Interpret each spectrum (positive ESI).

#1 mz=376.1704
[70.0115, 36] [77.0019, 37] [86.0966, 1000](C5H12N+) [110.9102, 43] [130.0496, 45](C5H8NO3+)
[134.8415, 42] [148.0598, 184](C5H10NO4+) [183.1124, 46](C9H15N2O2+) [201.1228, 277](C9H17N2O3+) [229.1172, 86](C10H17N2O4+)
[236.1554, 46] [245.0762, 62](C9H13N2O6+) [263.0868, 359](C9H15N2O7+)
Assignment: [M+H]+ of C15H25N3O8; a weak lead is Ile-Asp-Glu, CCC(C)C(N)C(=O)NC(CC(=O)O)C(=O)NC(CCC(=O)O)C(=O)O or something close to it. Class: Polypeptides. tR 2.5 min.
Ranked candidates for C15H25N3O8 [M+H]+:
- Ile-Asp-Glu, CCC(C)C(N)C(=O)NC(CC(=O)O)C(=O)NC(CCC(=O)O)C(=O)O, p=0.38
- Leu-Asp-Glu, CC(C)CC(N)C(=O)NC(CC(=O)O)C(=O)NC(CCC(=O)O)C(=O)O, p=0.05
- not listed, p=0.57

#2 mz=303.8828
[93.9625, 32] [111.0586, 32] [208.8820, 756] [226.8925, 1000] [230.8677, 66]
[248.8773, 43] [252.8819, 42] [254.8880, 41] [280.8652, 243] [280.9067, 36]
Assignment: Reads as inorganic or metal-containing ion. tR 5.9 min.

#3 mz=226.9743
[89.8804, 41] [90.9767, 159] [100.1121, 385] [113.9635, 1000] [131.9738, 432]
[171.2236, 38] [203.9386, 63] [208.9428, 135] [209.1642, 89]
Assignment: Reads as inorganic or metal-containing ion. tR 7.8 min.

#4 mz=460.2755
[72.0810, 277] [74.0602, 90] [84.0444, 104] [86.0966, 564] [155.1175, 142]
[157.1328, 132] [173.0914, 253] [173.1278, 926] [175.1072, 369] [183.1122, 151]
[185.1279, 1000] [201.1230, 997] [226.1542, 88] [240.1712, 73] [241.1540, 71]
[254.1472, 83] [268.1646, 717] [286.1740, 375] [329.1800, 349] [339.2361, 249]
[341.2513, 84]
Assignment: By mass alone: 173.0914 C7H13N2O3+, 155.1175 C8H15N2O+, 86.0966 C5H12N+, 84.0444 C4H6NO+, 74.0602 C3H8NO+, 72.0810 C4H10N+. Often a marker: 86.0966 (leucine or isoleucine immonium); isomers are possible. Formula: undetermined. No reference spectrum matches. tR 8.8 min.

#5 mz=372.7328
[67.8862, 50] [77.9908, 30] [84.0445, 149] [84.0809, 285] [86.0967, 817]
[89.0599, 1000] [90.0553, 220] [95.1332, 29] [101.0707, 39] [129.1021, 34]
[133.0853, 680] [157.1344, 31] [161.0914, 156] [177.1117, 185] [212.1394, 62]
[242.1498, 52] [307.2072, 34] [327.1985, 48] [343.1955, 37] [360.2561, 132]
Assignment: By mass alone: 161.0914 C6H13N2O3+, 133.0853 C6H13O3+, 90.0553 C3H8NO2+, 89.0599 C4H9O2+, 86.0967 C5H12N+, 84.0809 C5H10N+, 84.0445 C4H6NO+. Often a marker: 133.0853 (polyethylene glycol unit), 89.0599 (polyethylene glycol unit), 86.0967 (leucine or isoleucine immonium); isomers are possible. Formula: undetermined. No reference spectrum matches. tR 9.3 min.

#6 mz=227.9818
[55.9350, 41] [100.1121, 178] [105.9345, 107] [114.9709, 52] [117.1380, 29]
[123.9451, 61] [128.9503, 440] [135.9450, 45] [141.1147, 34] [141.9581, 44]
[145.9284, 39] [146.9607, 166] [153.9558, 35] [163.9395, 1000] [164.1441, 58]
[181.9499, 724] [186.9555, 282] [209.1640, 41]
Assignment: Reads as inorganic or metal-containing ion. tR 10.5 min.

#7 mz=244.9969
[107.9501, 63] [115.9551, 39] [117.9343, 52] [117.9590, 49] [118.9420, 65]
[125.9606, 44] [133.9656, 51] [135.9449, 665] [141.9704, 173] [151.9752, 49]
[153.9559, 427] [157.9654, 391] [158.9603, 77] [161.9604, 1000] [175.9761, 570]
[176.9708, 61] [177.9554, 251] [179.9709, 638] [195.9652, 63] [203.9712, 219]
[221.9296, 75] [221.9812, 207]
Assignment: Reads as inorganic or metal-containing ion. tR 12.7 min.

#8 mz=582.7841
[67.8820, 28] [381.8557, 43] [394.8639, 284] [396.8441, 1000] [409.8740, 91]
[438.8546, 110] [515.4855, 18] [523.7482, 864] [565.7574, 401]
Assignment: Reads as inorganic or metal-containing ion. tR 13.5 min.

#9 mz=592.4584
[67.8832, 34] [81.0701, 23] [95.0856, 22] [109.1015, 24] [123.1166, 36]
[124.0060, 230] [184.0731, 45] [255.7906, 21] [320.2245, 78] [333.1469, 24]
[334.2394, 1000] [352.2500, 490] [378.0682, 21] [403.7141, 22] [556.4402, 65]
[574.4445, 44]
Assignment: Ion C32H66NO6S+, likely [M+H]+ of C32H65NO6S; structure open. tR 14.1 min.

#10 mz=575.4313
[55.0547, 245](C4H7+) [57.0705, 496](C4H9+) [67.0546, 270](C5H7+) [67.8821, 59] [67.8854, 43]
[69.0703, 594](C5H9+) [71.0857, 254](C5H11+) [81.0701, 745](C6H9+) [83.0857, 725](C6H11+) [85.1012, 250](C6H13+)
[95.0856, 1000](C7H11+) [97.1011, 590](C7H13+) [109.1011, 989](C8H13+) [111.1166, 425](C8H15+) [111.8803, 37]
[123.1162, 441] [125.1323, 58](C9H17+) [137.1315, 189](C10H17+) [151.1476, 53](C11H19+) [292.0389, 40]
[312.3496, 33]
Assignment: Ion formula probably C32H63O6S+. Another ion of the same compound would help confirm this. tR 14.2 min.

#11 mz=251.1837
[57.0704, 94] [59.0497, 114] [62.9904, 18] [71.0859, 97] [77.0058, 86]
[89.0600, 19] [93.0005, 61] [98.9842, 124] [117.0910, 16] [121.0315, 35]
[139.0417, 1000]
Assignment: Ion C12H27O5+, likely [M+H]+ of C12H26O5; structure open. Much of the strong signal is not assigned to this ion. tR 15.1 min.

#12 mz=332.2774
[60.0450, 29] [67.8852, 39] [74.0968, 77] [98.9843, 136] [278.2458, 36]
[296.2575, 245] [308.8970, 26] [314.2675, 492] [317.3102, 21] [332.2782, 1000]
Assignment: Ion C18H38NO4+, likely [M+H]+ of C18H37NO4; structure open. tR 15.3 min.

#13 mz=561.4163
[55.0547, 309](C4H7+) [56.0583, 69] [57.0704, 540](C4H9+) [67.0546, 98](C5H7+) [69.0702, 507](C5H9+)
[71.0859, 225](C5H11+) [81.0700, 390](C6H9+) [83.0858, 417](C6H11+) [85.1013, 99](C6H13+) [89.0599, 1000]
[95.0855, 443](C7H11+) [97.1013, 378](C7H13+) [101.0962, 398](C6H13O+) [109.1012, 434](C8H13+) [111.1165, 191](C8H15+)
[123.1163, 232] [137.1318, 87](C10H17+) [145.1220, 96](C8H17O2+) [309.1724, 203](C14H29O5S+) [310.1745, 194]
[311.1690, 233] [516.3245, 91]
Assignment: Ion formula probably C31H61O6S+. Another ion of the same compound would help confirm this. tR 15.6 min.

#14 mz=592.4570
[57.0703, 42](C4H9+) [66.9358, 30] [67.8870, 36] [67.8947, 38] [81.0699, 45](C6H9+)
[89.0598, 314] [95.0857, 44](C7H11+) [109.1010, 38] [124.0059, 212](C2H6NO3S+) [133.0854, 137]
[161.0949, 38] [209.0829, 35] [320.2237, 57] [334.2394, 1000] [338.6606, 38]
[352.2509, 411](C17H38NO4S+) [556.4376, 184](C32H62NO4S+ loss of 2 H2O) [590.3660, 37]
Assignment: Ion C32H66NO6S+, likely [M+H]+ of C32H65NO6S; structure open. Class: Fatty Acyls. tR 15.7 min.
Ranked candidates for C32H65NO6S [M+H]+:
- CC(C)CCCCCCCCCCCC(O)C(CS(=O)(=O)O)NC(=O)C(O)CCCCCCCCCCC(C)C, p=0.23
- CCCCCCCCCCCCCCC(O)C(CS(=O)(=O)O)NC(=O)C(O)CCCCCCCCCCCCC, p=0.03
- not listed, p=0.74

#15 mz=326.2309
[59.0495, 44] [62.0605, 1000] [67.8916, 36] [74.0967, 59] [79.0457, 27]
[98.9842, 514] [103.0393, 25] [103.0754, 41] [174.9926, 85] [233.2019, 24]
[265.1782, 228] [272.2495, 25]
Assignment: By mass alone: 74.0967 C4H12N+, 62.0605 C2H8NO+. Formula: undetermined. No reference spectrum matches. tR 15.9 min.

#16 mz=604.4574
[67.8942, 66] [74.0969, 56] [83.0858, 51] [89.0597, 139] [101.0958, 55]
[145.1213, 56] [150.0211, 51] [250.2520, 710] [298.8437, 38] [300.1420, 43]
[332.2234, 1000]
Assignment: Ion C33H66NO6S+, likely [M+H]+ of C33H65NO6S; structure open. tR 16.0 min.

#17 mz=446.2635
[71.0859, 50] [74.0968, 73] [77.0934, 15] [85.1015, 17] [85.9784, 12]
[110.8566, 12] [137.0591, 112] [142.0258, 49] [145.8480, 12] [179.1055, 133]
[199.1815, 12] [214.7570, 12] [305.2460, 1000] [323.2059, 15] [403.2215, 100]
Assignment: Mass differences fit C2H8NO4P to 305.2460. By mass alone: 74.0968 C4H12N+. Formula: undetermined. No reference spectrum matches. tR 16.2 min.

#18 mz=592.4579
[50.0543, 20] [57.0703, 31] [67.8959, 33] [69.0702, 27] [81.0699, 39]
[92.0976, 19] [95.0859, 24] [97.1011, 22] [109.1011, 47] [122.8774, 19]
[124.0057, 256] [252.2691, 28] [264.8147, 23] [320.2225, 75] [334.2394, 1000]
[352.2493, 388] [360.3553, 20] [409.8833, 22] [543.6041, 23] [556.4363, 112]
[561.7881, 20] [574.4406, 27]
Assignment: Ion C32H66NO6S+, likely [M+H]+ of C32H65NO6S; structure open. tR 16.2 min.

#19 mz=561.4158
[55.0548, 318](C4H7+) [57.0704, 759](C4H9+) [67.0546, 414](C5H7+) [69.0703, 1000](C5H9+) [71.0859, 404](C5H11+)
[74.0375, 65] [81.0702, 974](C6H9+) [83.0857, 844](C6H11+) [85.1015, 261](C6H13+) [95.0856, 961](C7H11+)
[97.1013, 797](C7H13+) [108.0639, 53] [109.1010, 986](C8H13+) [111.1168, 446](C8H15+) [121.1011, 86](C9H13+)
[123.1165, 544] [125.1321, 112](C9H17+) [137.1322, 163](C10H17+) [151.1475, 70](C11H19+) [179.1771, 66]
Assignment: Ion formula probably C31H61O6S+. Another ion of the same compound would help confirm this. tR 16.4 min.

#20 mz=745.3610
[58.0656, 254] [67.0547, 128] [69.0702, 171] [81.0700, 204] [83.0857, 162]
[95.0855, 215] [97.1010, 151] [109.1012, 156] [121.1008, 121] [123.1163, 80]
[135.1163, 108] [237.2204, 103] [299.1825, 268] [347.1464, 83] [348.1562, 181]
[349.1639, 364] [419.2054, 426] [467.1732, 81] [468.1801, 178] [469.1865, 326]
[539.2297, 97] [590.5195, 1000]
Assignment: By mass alone: 135.1163 C10H15+, 121.1008 C9H13+, 109.1012 C8H13+, 97.1010 C7H13+, 95.0855 C7H11+, 83.0857 C6H11+, 81.0700 C6H9+, 69.0702 C5H9+, 67.0547 C5H7+. Formula: undetermined. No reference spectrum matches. tR 16.5 min.

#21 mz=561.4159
[55.0547, 247](C4H7+) [57.0704, 617](C4H9+) [67.0545, 260](C5H7+) [67.8964, 60] [69.0703, 866](C5H9+)
[71.0858, 333](C5H11+) [81.0701, 825](C6H9+) [83.0856, 745](C6H11+) [85.1013, 215](C6H13+) [89.0598, 57]
[93.0695, 52](C7H9+) [95.0856, 1000](C7H11+) [97.1011, 766](C7H13+) [109.1010, 925](C8H13+) [111.1165, 507](C8H15+)
[121.1008, 51](C9H13+) [123.1162, 515] [125.1322, 86](C9H17+) [137.1317, 261](C10H17+) [151.1478, 90](C11H19+)
[165.1120, 59](C7H17O4+) [413.8596, 54]
Assignment: Ion formula probably C31H61O6S+. Another ion of the same compound would help confirm this. tR 16.7 min.

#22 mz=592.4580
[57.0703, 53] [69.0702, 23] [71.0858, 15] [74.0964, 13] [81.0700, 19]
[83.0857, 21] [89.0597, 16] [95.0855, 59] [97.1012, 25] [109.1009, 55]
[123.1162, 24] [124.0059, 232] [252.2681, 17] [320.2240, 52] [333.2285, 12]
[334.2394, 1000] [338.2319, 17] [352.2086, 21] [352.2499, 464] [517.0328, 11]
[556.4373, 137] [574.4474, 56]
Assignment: Ion C32H66NO6S+, likely [M+H]+ of C32H65NO6S; structure open. tR 16.8 min.

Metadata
Source: Maribacter aestuarii
Acquired on: Q Exactive Plus
Preparation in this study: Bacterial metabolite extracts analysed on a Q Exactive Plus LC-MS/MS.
Setting: Wadden Sea isolate
Material: bacterial metabolite extract
Data set: microbeMASST submission MPI Bremen
Keywords: Bacteria, Metabolite extract
